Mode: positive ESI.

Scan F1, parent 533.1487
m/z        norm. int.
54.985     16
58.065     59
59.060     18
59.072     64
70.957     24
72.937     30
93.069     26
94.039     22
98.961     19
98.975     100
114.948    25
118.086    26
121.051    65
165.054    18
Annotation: Small ions: 59.060 C2H7N2+, 58.065 C3H8N+. tR 23.2 min.

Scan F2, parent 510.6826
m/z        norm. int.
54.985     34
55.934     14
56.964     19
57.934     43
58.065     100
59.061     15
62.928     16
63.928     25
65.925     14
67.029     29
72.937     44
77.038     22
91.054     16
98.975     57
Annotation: Small ions: 91.054 C7H7+, 59.061 C2H7N2+. tR 23.2 min.

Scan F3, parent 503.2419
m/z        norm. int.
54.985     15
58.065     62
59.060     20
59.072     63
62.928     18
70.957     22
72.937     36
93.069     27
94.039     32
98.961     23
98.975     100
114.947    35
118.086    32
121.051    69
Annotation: Small ions: 118.086 C5H12NO2+, 59.060 C2H7N2+, 58.065 C3H8N+. tR 23.2 min.

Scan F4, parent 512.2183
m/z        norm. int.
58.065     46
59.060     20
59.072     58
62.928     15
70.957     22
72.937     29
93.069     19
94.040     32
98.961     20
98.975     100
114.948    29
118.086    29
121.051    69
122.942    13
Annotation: Small ions: 118.086 C5H12NO2+, 94.040 C4H4N3+, 59.060 C2H7N2+, 58.065 C3H8N+. tR 23.2 min.

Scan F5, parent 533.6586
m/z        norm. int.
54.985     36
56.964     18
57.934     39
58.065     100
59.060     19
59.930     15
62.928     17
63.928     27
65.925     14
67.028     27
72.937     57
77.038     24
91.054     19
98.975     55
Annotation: Likely inorganic or metal-containing ion. tR 23.2 min.

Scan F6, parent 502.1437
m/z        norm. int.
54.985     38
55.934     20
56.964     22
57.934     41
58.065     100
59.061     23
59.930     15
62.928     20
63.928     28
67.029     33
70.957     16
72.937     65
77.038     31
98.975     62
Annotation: Small ions: 59.061 C2H7N2+, 58.065 C3H8N+. tR 23.2 min.

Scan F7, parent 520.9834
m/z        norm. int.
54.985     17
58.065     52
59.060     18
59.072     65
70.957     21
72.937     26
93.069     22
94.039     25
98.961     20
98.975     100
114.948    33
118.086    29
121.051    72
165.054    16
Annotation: Likely inorganic or metal-containing ion. tR 23.2 min.

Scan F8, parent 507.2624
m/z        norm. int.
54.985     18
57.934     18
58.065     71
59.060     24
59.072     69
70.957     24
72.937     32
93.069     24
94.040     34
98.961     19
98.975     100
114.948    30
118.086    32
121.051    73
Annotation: Small ions: 94.040 C4H4N3+, 59.060 C2H7N2+, 58.065 C3H8N+. tR 23.2 min.

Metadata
Organism listed for the study: Water
Material: drinking water passive sampler extract
Method: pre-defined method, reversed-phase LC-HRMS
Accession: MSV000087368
